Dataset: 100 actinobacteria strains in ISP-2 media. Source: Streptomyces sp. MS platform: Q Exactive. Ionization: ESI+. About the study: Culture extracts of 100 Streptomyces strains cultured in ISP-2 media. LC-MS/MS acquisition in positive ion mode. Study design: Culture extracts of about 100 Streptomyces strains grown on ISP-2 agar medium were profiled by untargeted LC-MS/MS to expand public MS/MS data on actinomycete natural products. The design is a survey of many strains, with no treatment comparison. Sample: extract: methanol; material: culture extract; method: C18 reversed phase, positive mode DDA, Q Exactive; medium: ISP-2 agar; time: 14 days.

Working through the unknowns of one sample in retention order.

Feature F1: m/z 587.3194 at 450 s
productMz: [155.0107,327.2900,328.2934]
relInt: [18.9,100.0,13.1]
label: ["C3H8O5P+","C20H39O3+",null]
ID: Tentatively the lipid LPI 17:0 (C26H51O12P, [M+H]+). Estimated probability 0.60.

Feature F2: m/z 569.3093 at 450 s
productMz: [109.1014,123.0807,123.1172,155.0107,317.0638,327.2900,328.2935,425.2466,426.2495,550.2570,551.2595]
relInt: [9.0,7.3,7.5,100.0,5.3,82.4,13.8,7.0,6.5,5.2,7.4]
label: ["C8H13+",null,"C9H15+","C3H8O5P+","C9H18O10P+","C20H39O3+",null,"C23H38O5P+",null,null,null]
ID: Tentatively the lipid LPI 17:0 (C26H51O12P, [M+H-H2O]+). Estimated probability 0.60.

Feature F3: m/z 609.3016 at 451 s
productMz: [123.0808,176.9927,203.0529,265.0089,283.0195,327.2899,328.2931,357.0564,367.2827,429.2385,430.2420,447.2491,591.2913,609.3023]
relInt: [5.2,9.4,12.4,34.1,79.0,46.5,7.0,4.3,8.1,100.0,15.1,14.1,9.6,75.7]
label: [null,"C3H7NaO5P+","C6H12NaO6+","C6H11NaO8P+","C6H13NaO9P+","C20H39O3+",null,null,null,"C20H39NaO6P+",null,"C20H41NaO7P+","C26H49NaO11P+ loss of H2O","precursor"]
ID: Ion C26H51NaO12P+, likely [M+Na]+ of C26H51O12P; structure open. Estimated probability 0.98.

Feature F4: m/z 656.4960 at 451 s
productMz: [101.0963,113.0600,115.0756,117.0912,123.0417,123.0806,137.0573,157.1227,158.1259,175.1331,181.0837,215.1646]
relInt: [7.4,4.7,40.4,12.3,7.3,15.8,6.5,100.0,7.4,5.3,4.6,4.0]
label: ["C6H13O+","C6H9O2+","C6H11O2+","C6H13O2+",null,null,null,"C9H17O2+",null,"C9H19O3+",null,"C12H23O3+"]
ID: Ion C33H70NO11+, likely [M+NH4]+ of C33H66O11; structure open. Estimated probability 0.80.
Possible structures for C33H66O11 [M+NH4]+ (probability): C=CCOCC(C)OCC(C)OCC(C)OCC(C)OCC(C)OCC(C)OCC(C)OCC(C)OCC(C)OCC(C)O (in silico) (0.09); C=CCOC(C)COC(C)COC(C)COC(C)COC(C)COC(C)COC(C)COC(C)COC(C)COC(C)CO (in silico) (0.06); C=CCOCCCOCCCOCCCOCCCOCCCOCCCOCCCOCCCOCCCOCC(C)O (0.05); CCC(C)(C)C(=O)OCC(C)OCC(C)OCC(C)OCC(C)OCC(C)OCC(C)OCC(C)OCC(C)OCC(C)O (0.03); none of these (0.77)

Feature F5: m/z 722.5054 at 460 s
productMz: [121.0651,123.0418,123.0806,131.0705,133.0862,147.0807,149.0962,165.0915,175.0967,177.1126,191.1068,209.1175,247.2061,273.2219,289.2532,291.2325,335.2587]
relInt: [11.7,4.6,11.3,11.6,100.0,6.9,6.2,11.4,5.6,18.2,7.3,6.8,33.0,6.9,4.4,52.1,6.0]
label: ["C8H9O+",null,null,"C6H11O3+","C6H13O3+","C10H11O+","C10H13O+","C10H13O2+","C8H15O4+","C8H17O4+","C12H15O2+","C12H17O3+","C17H27O+","C19H29O+","C20H33O+","C19H31O2+","C21H35O3+"]
ID: [M+NH4]+ of C37H68O12; a weak lead is CCCCCCCCCc1ccc(OCCOCCOCCOCCOCCOCCOCCOCCOCCOCCOCCO)cc1 or something close to it. Class: Phenol ethers. Estimated probability 0.53.
Possible structures for C37H68O12 [M+NH4]+ (probability): CCCCCCCCCc1ccc(OCCOCCOCCOCCOCCOCCOCCOCCOCCOCCOCCO)cc1 (0.39); CCCCCCC(C)(C)c1ccc(OCCOCCOCCOCCOCCOCCOCCOCCOCCOCCOCCO)cc1 (0.05); CCC(C)CCC(CC)c1ccc(OCCOCCOCCOCCOCCOCCOCCOCCOCCOCCOCCO)cc1 (0.05); CCCCCC(C)(CC)c1ccc(OCCOCCOCCOCCOCCOCCOCCOCCOCCOCCOCCO)cc1 (0.04); none of these (0.47)

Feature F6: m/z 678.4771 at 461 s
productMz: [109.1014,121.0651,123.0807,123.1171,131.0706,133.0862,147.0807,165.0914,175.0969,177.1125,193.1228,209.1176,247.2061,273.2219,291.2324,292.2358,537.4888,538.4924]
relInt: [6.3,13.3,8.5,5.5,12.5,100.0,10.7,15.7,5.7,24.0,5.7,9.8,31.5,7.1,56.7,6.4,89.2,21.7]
label: ["C8H13+","C8H9O+",null,"C9H15+","C6H11O3+","C6H13O3+","C10H11O+","C10H13O2+","C8H15O4+","C8H17O4+","C12H17O2+","C12H17O3+","C17H27O+","C19H29O+","C19H31O2+",null,"C34H65O4+",null]
ID: [M+NH4]+ of C35H64O11; a weak lead is CCCCCCCCCc1ccc(OCCOCCOCCOCCOCCOCCOCCOCCOCCOCCO)cc1 or something close to it. Estimated probability 0.52.
Possible structures for C35H64O11 [M+NH4]+ (probability): CCCCCCCCCc1ccc(OCCOCCOCCOCCOCCOCCOCCOCCOCCOCCO)cc1 (0.20); CCCCCC(C)(CC)c1ccc(OCCOCCOCCOCCOCCOCCOCCOCCOCCOCCO)cc1 (0.03); none of these (0.77)

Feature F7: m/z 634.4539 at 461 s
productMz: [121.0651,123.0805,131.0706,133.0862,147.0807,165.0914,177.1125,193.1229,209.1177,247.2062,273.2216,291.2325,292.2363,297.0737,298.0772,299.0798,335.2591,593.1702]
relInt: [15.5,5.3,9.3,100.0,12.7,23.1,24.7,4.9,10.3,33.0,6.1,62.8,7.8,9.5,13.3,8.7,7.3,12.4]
label: ["C8H9O+",null,"C6H11O3+","C6H13O3+","C10H11O+","C10H13O2+","C8H17O4+","C12H17O2+","C12H17O3+","C17H27O+","C19H29O+","C19H31O2+",null,null,"C9H16NO10+",null,"C21H35O3+",null]
ID: [M+NH4]+ of C33H60O10; best candidate, uncertain: Nonoxynol-9, CCCCCCCCCc1ccc(OCCOCCOCCOCCOCCOCCOCCOCCOCCO)cc1. Estimated probability 0.52.
Possible structures for C33H60O10 [M+NH4]+ (probability): Nonoxynol-9, CCCCCCCCCc1ccc(OCCOCCOCCOCCOCCOCCOCCOCCOCCO)cc1 (0.52); CCC(C)CCC(CC)c1ccc(OCCOCCOCCOCCOCCOCCOCCOCCOCCO)cc1 (0.07); CCC(C)CC(C)(CC)c1ccc(OCCOCCOCCOCCOCCOCCOCCOCCOCCO)cc1 (0.06); CCCCCCC(C)(C)c1ccc(OCCOCCOCCOCCOCCOCCOCCOCCOCCO)cc1 (0.05); none of these (0.30)

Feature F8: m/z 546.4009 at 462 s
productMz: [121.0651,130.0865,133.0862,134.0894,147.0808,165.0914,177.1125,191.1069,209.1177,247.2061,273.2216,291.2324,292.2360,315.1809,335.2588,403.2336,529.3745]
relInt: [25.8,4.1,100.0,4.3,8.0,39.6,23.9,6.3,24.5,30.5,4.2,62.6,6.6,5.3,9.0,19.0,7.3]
label: ["C8H9O+",null,null,null,"C10H11O+","C10H13O2+",null,"C12H15O2+","C12H17O3+","C17H27O+","C19H29O+","C19H31O2+",null,"C16H27O6+",null,"C20H35O8+","C29H53O8+ loss of NH3"]
ID: [M+NH4]+ of C29H52O8; a weak lead is CCCCCCCCCc1ccc(OCCOCCOCCOCCOCCOCCOCCO)cc1 or something close to it. Estimated probability 0.51.
Possible structures for C29H52O8 [M+NH4]+ (probability): CCCCCCCCCc1ccc(OCCOCCOCCOCCOCCOCCOCCO)cc1 (0.21); CCCCCCC(C)(C)c1ccc(OCCOCCOCCOCCOCCOCCOCCO)cc1 (0.17); none of these (0.62)

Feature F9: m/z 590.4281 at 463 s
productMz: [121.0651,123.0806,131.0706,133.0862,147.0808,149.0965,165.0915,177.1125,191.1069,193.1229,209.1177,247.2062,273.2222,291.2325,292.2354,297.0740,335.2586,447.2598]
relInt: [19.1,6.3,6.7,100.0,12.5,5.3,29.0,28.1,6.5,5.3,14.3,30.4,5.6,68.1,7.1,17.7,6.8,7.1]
label: ["C8H9O+",null,"C6H11O3+",null,"C10H11O+","C10H13O+","C10H13O2+",null,"C12H15O2+","C12H17O2+","C12H17O3+","C17H27O+","C19H29O+","C19H31O2+",null,null,null,"C22H39O9+"]
ID: [M+NH4]+ of C31H56O9; a weak lead is CCCCCCCCCc1ccc(OCCOCCOCCOCCOCCOCCOCCOCCO)cc1 or something close to it. Estimated probability 0.52.
Possible structures for C31H56O9 [M+NH4]+ (probability): CCCCCCCCCc1ccc(OCCOCCOCCOCCOCCOCCOCCOCCO)cc1 (0.32); CCCCCCC(C)(C)c1ccc(OCCOCCOCCOCCOCCOCCOCCOCCO)cc1 (0.06); CCC(C)CCC(CC)c1ccc(OCCOCCOCCOCCOCCOCCOCCOCCO)cc1 (0.04); CCCCC(CCCC)c1ccc(OCCOCCOCCOCCOCCOCCOCCOCCO)cc1 (0.04); CCCCCC(C)(CC)c1ccc(OCCOCCOCCOCCOCCOCCOCCOCCO)cc1 (0.03); none of these (0.51)

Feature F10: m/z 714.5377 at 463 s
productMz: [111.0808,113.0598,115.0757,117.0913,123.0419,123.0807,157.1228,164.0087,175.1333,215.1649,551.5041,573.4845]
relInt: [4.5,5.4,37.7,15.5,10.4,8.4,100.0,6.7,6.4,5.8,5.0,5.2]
label: ["C7H11O+","C6H9O2+","C6H11O2+","C6H13O2+",null,null,"C9H17O2+",null,"C9H19O3+","C12H23O3+","C35H67O4+",null]
ID: Ion formula probably C36H76NO12+. Estimated probability 0.54.
Possible structures for C36H72O12 [M+NH4]+ (probability): C=CCOCC(C)OCC(C)OCC(C)OCC(C)OCC(C)OCC(C)OCC(C)OCC(C)OCC(C)OCC(C)OCC(C)O (in silico) (0.09); C=CCOC(C)COC(C)COC(C)COC(C)COC(C)COC(C)COC(C)COC(C)COC(C)COC(C)COC(C)CO (in silico) (0.04); none of these (0.87)

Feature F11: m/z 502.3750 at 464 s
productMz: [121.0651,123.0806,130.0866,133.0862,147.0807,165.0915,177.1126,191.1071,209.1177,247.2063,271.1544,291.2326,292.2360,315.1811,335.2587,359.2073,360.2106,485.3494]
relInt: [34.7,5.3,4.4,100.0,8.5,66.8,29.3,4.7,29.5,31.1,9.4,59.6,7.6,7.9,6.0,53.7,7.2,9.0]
label: ["C8H9O+",null,null,null,"C10H11O+","C10H13O2+",null,"C12H15O2+","C12H17O3+","C17H27O+","C14H23O5+",null,null,"C16H27O6+",null,"C18H31O7+",null,"C27H49O7+ loss of NH3"]
ID: [M+NH4]+ of C27H48O7; a weak lead is CCCCCCCCCc1ccc(OCCOCCOCCOCCOCCOCCO)cc1 or something close to it. Class: Benzene and substituted derivatives. Estimated probability 0.51.
Possible structures for C27H48O7 [M+NH4]+ (probability): CCCCCCCCCc1ccc(OCCOCCOCCOCCOCCOCCO)cc1 (0.37); CCCCCCC(C)(C)c1ccc(OCCOCCOCCOCCOCCOCCO)cc1 (0.29); CCC(C)CCC(CC)c1ccc(OCCOCCOCCOCCOCCOCCO)cc1 (0.04); none of these (0.30)

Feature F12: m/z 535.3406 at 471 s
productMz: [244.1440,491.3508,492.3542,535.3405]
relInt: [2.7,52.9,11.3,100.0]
label: [null,"C31H48NaO3+ loss of CO2",null,"precursor"]
ID: Ion formula probably C32H48NaO5+. Estimated probability 0.70.
Possible structures for C32H48O5 [M+Na]+ (probability): C=C1CCC2(C(=O)O)CCC3(C)C(=CCC4C5(C)CCC(OC(C)=O)C(C)(C)C5CCC43C)C2C1(C)O (0.14); none of these (0.86)

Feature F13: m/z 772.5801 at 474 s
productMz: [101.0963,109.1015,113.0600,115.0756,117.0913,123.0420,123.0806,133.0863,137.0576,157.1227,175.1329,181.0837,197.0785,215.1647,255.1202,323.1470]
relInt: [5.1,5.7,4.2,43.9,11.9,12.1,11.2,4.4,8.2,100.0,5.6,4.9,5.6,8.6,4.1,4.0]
label: ["C6H13O+","C8H13+","C6H9O2+","C6H11O2+","C6H13O2+",null,null,"C6H13O3+",null,"C9H17O2+","C9H19O3+",null,null,"C12H23O3+",null,null]
ID: Ion formula probably C39H82NO13+. Estimated probability 0.53.
Possible structures for C39H78O13 [M+NH4]+ (probability): C=CCOCC(C)OCC(C)OCC(C)OCC(C)OCC(C)OCC(C)OCC(C)OCC(C)OCC(C)OCC(C)OCC(C)OCC(C)O (in silico) (0.09); C=CCOC(C)COC(C)COC(C)COC(C)COC(C)COC(C)COC(C)COC(C)COC(C)COC(C)COC(C)COC(C)CO (in silico) (0.04); none of these (0.87)

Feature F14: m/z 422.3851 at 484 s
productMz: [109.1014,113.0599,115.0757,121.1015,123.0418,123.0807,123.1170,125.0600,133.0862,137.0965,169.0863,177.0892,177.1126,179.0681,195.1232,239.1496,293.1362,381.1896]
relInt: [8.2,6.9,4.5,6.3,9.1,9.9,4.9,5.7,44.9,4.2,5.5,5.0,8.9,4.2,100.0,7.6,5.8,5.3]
label: ["C8H13+","C6H9O2+","C6H11O2+","C9H13+",null,null,"C9H15+","C7H9O2+",null,"C9H13O+",null,null,null,null,"C8H19O5+",null,null,null]
ID: Ion C23H52NO5+, likely [M+NH4]+ of C23H48O5; structure open. Estimated probability 0.80.
Possible structures for C23H48O5 [M+NH4]+ (probability): 2-[2-[2-(2-pentadecoxyethoxy)ethoxy]ethoxy]ethanol, CCCCCCCCCCCCCCCOCCOCCOCCOCCO (0.48); none of these (0.52)

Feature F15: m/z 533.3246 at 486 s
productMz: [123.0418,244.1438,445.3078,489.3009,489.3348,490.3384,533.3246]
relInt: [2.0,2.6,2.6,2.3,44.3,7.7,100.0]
label: [null,null,null,null,"C31H46NaO3+ loss of CO2",null,"precursor"]
ID: Ion formula probably C32H46NaO5+. Estimated probability 0.51.

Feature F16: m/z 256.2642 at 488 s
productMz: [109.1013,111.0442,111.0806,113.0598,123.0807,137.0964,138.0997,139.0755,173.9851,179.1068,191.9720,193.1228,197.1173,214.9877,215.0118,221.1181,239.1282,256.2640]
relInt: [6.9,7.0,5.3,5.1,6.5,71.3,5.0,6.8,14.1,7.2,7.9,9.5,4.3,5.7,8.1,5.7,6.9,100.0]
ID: Ranked ion formulas (unconfirmed): C16H34NO+, score 0.15. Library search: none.

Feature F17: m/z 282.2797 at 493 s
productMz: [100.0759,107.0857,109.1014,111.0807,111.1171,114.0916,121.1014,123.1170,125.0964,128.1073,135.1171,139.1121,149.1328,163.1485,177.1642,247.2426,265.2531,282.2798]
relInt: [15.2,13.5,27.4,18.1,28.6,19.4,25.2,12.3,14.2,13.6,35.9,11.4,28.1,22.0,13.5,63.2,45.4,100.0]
label: ["C5H10NO+","C8H11+","C8H13+","C7H11O+","C8H15+","C6H12NO+","C9H13+","C9H15+","C8H13O+","C7H14NO+","C10H15+","C9H15O+","C11H17+",null,null,"C18H31+ loss of H2O + NH3","C18H33O+ loss of NH3","precursor"]
ID: Tentatively the lipid FA 18:1 amide (C18H35NO, [M+H]+). Estimated probability 0.52.

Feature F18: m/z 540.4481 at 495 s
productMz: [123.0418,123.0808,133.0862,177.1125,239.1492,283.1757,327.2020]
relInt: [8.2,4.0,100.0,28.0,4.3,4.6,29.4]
label: [null,null,null,null,"C10H23O6+","C12H27O7+","C14H31O8+"]
ID: [M+NH4]+ of C28H58O8; a weak lead is CCCCCCCCCCCCCCOCCOCCOCCOCCOCCOCCOCCO or something close to it. Class: Organooxygen compounds. Estimated probability 0.50.
Possible structures for C28H58O8 [M+NH4]+ (probability): CCCCCCCCCCCCCCOCCOCCOCCOCCOCCOCCOCCO (0.50); CCCCCCCCCCCCC(C)OCCOCCOCCOCCOCCOCCOCCO (in silico) (0.03); none of these (0.47)

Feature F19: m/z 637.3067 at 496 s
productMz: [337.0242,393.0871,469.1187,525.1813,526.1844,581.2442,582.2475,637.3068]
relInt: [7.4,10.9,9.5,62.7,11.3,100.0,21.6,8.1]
label: [null,"C15H23O8P2+","C21H27O8P2+","C25H35O8P2+",null,"C29H43O8P2+ loss of C4H8",null,"precursor"]
ID: Ion formula probably C33H51O8P2+. Estimated probability 0.58.
Possible structures for C33H50O8P2 [M+H]+ (probability): CC(C)(C)c1ccc(OP2(=O)OCC3(CO2)COP(=O)(Oc2ccc(C(C)(C)C)cc2C(C)(C)C)OC3)c(C(C)(C)C)c1 (0.47); none of these (0.53)

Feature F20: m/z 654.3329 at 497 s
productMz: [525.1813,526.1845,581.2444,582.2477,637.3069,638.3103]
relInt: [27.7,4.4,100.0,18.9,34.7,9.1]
label: ["C25H35O8P2+",null,"C29H43O8P2+ loss of C4H11N",null,"C33H51O8P2+ loss of NH3",null]
ID: Ion formula probably C33H54NO8P2+. The call may need more than this one scan. Estimated probability 0.50.
Possible structures for C33H50O8P2 [M+NH4]+ (probability): CC(C)(C)c1ccc(OP2(=O)OCC3(CO2)COP(=O)(Oc2ccc(C(C)(C)C)cc2C(C)(C)C)OC3)c(C(C)(C)C)c1 (0.25); none of these (0.75)

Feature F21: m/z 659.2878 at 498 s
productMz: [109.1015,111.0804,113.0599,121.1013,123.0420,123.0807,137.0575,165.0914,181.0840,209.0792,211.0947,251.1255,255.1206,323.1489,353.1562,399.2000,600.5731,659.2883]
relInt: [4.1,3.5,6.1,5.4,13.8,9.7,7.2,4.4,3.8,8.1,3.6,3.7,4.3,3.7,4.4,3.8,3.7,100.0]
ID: Low-mass fragments fit 121.1013 C9H13+, 113.0599 C6H9O2+, 109.1015 C8H13+. Ranked ion formulas (unconfirmed): C29H48NaO15+, score 0.11. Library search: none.

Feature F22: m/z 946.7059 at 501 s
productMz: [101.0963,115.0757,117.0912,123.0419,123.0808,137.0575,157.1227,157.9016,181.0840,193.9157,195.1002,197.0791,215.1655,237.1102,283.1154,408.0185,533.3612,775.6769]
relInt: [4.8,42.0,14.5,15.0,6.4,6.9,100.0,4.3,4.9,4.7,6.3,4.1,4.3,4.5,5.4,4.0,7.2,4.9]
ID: Low-mass fragments fit 157.1227 C9H17O2+, 117.0912 C6H13O2+, 115.0757 C6H11O2+. No confident formula. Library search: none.

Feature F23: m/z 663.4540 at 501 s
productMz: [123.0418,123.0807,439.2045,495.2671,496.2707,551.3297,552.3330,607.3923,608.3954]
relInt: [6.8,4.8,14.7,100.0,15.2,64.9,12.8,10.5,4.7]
label: [null,null,"C26H32O4P+","C30H40O4P+",null,"C34H48O4P+",null,"C38H56O4P+ loss of C4H8",null]
ID: Likely Tris(2,4-di-tert-butylphenyl)phosphate, CC(C)(C)c1ccc(OP(=O)(Oc2ccc(C(C)(C)C)cc2C(C)(C)C)Oc2ccc(C(C)(C)C)cc2C(C)(C)C)c(C(C)(C)C)c1 (C42H63O4P, [M+H]+). Estimated probability 0.81.
Possible structures for C42H63O4P [M+H]+ (probability): Tris(2,4-di-tert-butylphenyl)phosphate, CC(C)(C)c1ccc(OP(=O)(Oc2ccc(C(C)(C)C)cc2C(C)(C)C)Oc2ccc(C(C)(C)C)cc2C(C)(C)C)c(C(C)(C)C)c1 (0.81); none of these (0.19)

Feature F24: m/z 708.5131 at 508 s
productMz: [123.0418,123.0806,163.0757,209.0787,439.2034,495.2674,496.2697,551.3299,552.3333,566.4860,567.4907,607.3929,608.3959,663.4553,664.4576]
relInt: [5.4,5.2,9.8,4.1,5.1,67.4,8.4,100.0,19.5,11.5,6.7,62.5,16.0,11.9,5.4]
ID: Ion formula probably C37H75NO9P+. This scan alone may not settle the call.

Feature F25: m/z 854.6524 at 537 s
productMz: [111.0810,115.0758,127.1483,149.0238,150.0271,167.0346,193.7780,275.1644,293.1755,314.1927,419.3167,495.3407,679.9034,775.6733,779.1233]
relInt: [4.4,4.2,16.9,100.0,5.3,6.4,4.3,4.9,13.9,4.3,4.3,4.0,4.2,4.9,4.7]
label: ["C7H11O+","C6H11O2+","C9H19+","C8H5O3+",null,"C8H7O4+",null,"C17H23O3+","C17H25O4+",null,"C26H43O4+",null,null,null,null]
ID: Ion formula probably C52H88NO8+. This ion alone may not settle the call. Estimated probability 0.74.
